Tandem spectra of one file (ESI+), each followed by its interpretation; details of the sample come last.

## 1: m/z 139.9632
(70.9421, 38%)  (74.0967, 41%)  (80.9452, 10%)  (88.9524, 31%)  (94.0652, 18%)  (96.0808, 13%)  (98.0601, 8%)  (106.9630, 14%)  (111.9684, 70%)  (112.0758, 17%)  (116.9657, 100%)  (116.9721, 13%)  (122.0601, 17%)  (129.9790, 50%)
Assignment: Reads as inorganic or metal-containing ion. Eluted at 0.6 min.

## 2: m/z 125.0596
(79.0181, 10%) [C5H3O+ (loss of C2H6O)]  (79.0544, 77%) [C6H7+ (loss of CH2O2)]  (81.0701, 15%) [C6H9+ (loss of CO2)]  (82.0653, 22%)  (83.0493, 17%) [C5H7O+ (loss of C2H2O)]  (84.9598, 90%)  (95.0492, 25%) [C6H7O+ (loss of CH2O)]  (97.0076, 33%)  (97.0285, 59%) [C5H5O2+ (loss of C2H4)]  (97.0649, 55%) [C6H9O+ (loss of CO)]  (102.9703, 36%)  (107.0492, 73%) [C7H7O+ (loss of H2O)]  (120.9809, 38%)  (125.0598, 100%) [precursor]
Assignment: Ion C7H9O2+, likely [M+H]+ of C7H8O2; structure open. Eluted at 0.6 min.
Possible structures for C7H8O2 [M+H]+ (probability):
  Methylhydroquinone, Cc1cc(O)ccc1O, p=5%
  Gastrodigenin, OCc1ccc(O)cc1, p=4%
  3-hydroxybenzyl alcohol, OCc1cccc(O)c1, p=4%
  something else, p=87%

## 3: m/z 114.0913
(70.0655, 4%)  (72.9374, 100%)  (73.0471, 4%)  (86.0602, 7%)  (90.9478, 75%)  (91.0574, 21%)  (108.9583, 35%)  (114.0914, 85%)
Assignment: Ion formula probably C6H12NO+. Some main peaks are unassigned, so the spectrum may be mixed. Eluted at 0.7 min.

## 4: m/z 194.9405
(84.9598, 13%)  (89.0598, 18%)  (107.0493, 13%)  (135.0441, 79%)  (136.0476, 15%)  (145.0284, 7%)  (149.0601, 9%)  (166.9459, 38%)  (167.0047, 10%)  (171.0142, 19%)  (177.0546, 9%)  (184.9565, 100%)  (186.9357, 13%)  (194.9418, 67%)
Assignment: Neutral losses: CO to 166.9459. No confident formula. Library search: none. Eluted at 0.7 min.

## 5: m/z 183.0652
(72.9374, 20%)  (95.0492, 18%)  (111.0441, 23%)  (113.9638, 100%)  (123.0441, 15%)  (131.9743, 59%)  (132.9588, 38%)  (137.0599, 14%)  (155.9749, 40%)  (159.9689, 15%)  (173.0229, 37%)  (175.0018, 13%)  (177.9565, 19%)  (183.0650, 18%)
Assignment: Composition C9H11O4+; not identified further. Some main peaks are unassigned, so the spectrum may be mixed. Eluted at 0.8 min.

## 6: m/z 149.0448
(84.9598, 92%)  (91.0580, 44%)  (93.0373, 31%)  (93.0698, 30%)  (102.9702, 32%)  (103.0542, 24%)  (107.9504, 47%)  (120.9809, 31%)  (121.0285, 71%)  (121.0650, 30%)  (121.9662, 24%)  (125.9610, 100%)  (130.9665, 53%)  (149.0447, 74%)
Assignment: No confident formula. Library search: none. Eluted at 0.8 min.

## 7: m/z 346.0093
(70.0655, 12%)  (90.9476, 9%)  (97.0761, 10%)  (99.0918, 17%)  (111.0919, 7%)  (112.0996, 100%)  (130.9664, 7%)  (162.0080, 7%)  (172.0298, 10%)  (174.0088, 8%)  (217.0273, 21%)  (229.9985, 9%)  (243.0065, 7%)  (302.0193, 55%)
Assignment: Neutral losses: CO2 to 302.0193. Fragments with one fitting formula: 111.0919 C6H11N2+, 99.0918 C5H11N2+, 97.0761 C5H9N2+, 70.0655 C4H8N+. No confident formula. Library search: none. Eluted at 0.8 min.

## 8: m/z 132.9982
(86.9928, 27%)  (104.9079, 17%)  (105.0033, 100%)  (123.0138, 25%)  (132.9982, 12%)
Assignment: Neutral losses: CO to 105.0033, CH2O2 to 86.9928. No confident formula. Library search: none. Eluted at 0.9 min.

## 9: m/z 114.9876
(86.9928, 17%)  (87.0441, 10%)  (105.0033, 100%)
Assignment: Neutral losses: CO to 86.9928. No confident formula. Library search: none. Eluted at 0.9 min.

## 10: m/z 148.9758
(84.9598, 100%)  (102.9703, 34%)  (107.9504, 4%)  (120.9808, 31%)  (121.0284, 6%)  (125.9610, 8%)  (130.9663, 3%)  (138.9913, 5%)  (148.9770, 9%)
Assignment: Reads as inorganic or metal-containing ion. Eluted at 0.9 min.

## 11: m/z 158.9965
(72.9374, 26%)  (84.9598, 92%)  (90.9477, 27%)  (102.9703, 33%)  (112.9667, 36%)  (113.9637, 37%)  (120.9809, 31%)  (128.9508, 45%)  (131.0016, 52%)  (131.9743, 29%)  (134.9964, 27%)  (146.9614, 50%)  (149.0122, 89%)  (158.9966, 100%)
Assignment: Reads as inorganic or metal-containing ion. Eluted at 0.9 min.

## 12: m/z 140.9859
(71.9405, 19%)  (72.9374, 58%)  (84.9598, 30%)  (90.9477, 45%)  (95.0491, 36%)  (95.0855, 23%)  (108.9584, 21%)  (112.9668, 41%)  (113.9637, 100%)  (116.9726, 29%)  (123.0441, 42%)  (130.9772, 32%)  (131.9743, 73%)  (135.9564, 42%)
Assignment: Reads as inorganic or metal-containing ion. Eluted at 0.9 min.

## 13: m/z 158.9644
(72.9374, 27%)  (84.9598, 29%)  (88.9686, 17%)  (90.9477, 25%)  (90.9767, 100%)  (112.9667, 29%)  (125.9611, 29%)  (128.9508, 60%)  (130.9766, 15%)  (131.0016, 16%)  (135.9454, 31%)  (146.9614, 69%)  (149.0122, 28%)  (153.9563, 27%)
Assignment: Reads as inorganic or metal-containing ion. Eluted at 1.0 min.

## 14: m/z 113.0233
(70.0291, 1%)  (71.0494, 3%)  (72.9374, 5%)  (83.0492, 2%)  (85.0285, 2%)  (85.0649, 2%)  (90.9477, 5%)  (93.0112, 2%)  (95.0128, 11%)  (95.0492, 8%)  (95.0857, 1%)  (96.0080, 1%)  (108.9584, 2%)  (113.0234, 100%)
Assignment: Ion C5H5O3+, likely [M+H]+ of C5H4O3; structure open. Eluted at 1.0 min.

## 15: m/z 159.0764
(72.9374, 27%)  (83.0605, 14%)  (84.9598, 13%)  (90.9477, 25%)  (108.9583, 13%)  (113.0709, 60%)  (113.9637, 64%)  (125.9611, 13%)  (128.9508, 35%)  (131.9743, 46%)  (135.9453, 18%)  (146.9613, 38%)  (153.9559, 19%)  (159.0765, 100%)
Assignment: Composition C6H11N2O3+; not identified further. Some main peaks are unassigned, so the spectrum may be mixed. Eluted at 1.2 min.

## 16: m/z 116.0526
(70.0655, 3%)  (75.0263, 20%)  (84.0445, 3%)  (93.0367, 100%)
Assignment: Probably not a sample metabolite as such: aluminium adduct ion, AlC3H9N2O+. Eluted at 1.2 min.

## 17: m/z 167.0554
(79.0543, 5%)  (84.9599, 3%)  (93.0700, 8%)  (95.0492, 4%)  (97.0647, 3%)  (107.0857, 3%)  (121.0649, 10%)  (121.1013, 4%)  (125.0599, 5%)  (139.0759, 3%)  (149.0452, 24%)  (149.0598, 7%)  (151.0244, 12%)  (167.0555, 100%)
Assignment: Reads as siloxane background ion. Eluted at 1.2 min.

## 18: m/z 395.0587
(86.0965, 8%)  (96.9952, 8%)  (112.0757, 6%)  (135.0441, 7%) [C8H7O2+]  (145.0284, 6%) [C9H5O2+]  (163.0390, 43%) [C9H7O3+]  (185.0210, 13%) [C9H6NaO3+]  (215.0166, 4%) [C6H8NaO7+]  (233.0268, 100%) [C6H10NaO8+]  (372.7326, 7%)  (395.0587, 35%) [precursor]
Assignment: Tentatively 2-O-caffeoylglucaric acid, O=C(C=Cc1ccc(O)c(O)c1)OC(C(=O)O)C(O)C(O)C(O)C(=O)O (C15H16O11, [M+Na]+). Eluted at 1.3 min.
Possible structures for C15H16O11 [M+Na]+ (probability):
  2-O-caffeoylglucaric acid, O=C(C=Cc1ccc(O)c(O)c1)OC(C(=O)O)C(O)C(O)C(O)C(=O)O, p=59%
  O=C(C=Cc1ccc(O)c(O)c1)OC(=O)C(O)C(O)C(O)C(O)C(=O)O, p=4%
  something else, p=37%

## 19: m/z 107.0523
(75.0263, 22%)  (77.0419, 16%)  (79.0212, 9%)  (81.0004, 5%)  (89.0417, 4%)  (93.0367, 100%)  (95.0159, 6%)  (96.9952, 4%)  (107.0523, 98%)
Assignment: Neutral losses: CH2O to 77.0419, CH4O to 75.0263. Ranked ion formulas (unconfirmed): C4H11OS+, score 0.77. If right, neutral C4H10OS, [M+H]+. Under C4H11OS+: fragment formulas: 93.0367 C3H9OS+, 89.0417 C4H9S+, 79.0212 C2H7OS+, 77.0419 C3H9S+, 75.0263 C3H7S+. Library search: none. Eluted at 1.4 min.

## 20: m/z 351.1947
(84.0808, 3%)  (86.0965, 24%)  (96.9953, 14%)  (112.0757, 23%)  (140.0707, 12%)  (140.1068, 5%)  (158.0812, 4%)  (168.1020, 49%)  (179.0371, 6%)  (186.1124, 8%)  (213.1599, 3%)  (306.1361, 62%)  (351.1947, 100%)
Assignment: Neutral losses: C2H7N to 306.1361. Fragments with one fitting formula: 158.0812 C7H12NO3+, 140.1068 C8H14NO+, 140.0707 C7H10NO2+, 112.0757 C6H10NO+, 86.0965 C5H12N+. No confident formula. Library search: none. Eluted at 1.4 min.

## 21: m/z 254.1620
(70.0653, 5%) [C4H8N+]  (96.9952, 16%)  (98.0602, 7%) [C5H8NO+]  (112.0755, 4%) [C6H10NO+]  (125.0710, 6%) [C6H9N2O+]  (149.0942, 5%)  (167.1179, 13%) [C9H15N2O+ (loss of C2H5N3O)]  (168.1019, 5%) [C9H14NO2+ (loss of C2H6N4)]  (194.1292, 15%) [C10H16N3O+ (loss of CH4N2O)]  (195.1129, 100%) [C10H15N2O2+ (loss of CH5N3)]  (209.1063, 12%)  (232.1367, 8%)  (240.1232, 6%)  (254.1614, 90%) [precursor]
Assignment: [M+H]+ of C11H19N5O2; a weak lead is Verpacamide A, NC(N)=NCCCC1NC(=O)C2CCCN2C1=O or something close to it. Eluted at 1.4 min.
Possible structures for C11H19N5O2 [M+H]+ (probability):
  Verpacamide A, NC(N)=NCCCC1NC(=O)C2CCCN2C1=O, p=57%
  something else, p=43%

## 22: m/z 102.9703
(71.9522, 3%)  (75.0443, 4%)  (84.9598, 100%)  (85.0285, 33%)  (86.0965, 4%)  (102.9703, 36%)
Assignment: Neutral losses: H2O to 84.9598. No confident formula. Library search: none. Eluted at 1.4 min.

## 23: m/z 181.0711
(93.0698, 8%)  (135.0441, 10%)  (145.0283, 8%)  (149.0452, 22%) [C5H9O5+ (loss of CH4O)]  (153.0155, 10%)  (163.0392, 37%)  (163.0608, 37%) [C6H11O5+ (loss of H2O)]  (166.9457, 13%)  (167.0345, 8%)  (167.0555, 77%) [C5H11O6+ (loss of CH2)]  (169.0348, 10%)  (171.0265, 32%)  (173.0060, 13%)  (181.0713, 100%) [precursor]
Assignment: Ion formula probably C6H13O6+. This ion alone may not settle the call. Eluted at 1.5 min.

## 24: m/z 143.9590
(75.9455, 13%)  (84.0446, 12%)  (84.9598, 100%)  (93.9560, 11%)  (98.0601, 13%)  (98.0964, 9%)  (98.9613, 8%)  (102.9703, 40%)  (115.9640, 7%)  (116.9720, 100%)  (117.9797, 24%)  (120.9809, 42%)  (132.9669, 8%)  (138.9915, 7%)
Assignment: Reads as inorganic or metal-containing ion. Eluted at 1.5 min.

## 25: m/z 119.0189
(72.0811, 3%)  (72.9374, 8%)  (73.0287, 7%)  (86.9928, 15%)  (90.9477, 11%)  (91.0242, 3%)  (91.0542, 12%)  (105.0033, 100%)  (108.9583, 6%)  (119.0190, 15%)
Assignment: Probably not a sample metabolite as such: magnesium adduct ion, MgC2H7O4+. Eluted at 1.5 min.

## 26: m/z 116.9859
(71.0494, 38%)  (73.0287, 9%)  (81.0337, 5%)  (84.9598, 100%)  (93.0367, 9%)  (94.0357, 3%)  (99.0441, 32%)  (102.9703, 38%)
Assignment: Probably not a sample metabolite as such: calcium adduct ion, CaC2H5O3+. Eluted at 1.5 min.

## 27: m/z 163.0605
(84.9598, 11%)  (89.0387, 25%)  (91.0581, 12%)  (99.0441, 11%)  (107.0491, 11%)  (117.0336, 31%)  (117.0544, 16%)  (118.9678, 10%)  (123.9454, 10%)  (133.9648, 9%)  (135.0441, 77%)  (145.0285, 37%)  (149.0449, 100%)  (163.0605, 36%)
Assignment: Ion formula probably C6H11O5+. A better scan would help confirm this. Eluted at 1.5 min.

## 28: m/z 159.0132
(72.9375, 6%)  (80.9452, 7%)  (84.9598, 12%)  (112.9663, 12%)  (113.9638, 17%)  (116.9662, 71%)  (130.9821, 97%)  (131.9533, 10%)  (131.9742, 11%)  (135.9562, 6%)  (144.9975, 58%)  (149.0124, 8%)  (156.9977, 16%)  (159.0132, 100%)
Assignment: Reads as inorganic or metal-containing ion. Eluted at 1.5 min.

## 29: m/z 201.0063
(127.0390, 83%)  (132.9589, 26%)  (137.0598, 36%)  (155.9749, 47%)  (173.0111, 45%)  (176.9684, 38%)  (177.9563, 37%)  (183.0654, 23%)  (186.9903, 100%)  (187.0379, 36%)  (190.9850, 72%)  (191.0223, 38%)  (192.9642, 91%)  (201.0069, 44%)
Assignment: Neutral losses: CO to 173.0111. No confident formula. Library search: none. Eluted at 1.5 min.

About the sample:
MS platform: Q Exactive
Run details: run type: blank; method: Scherzo column, positive ESI, Q Exactive
Project: Tomato Endophyte Positive Mode
Accession: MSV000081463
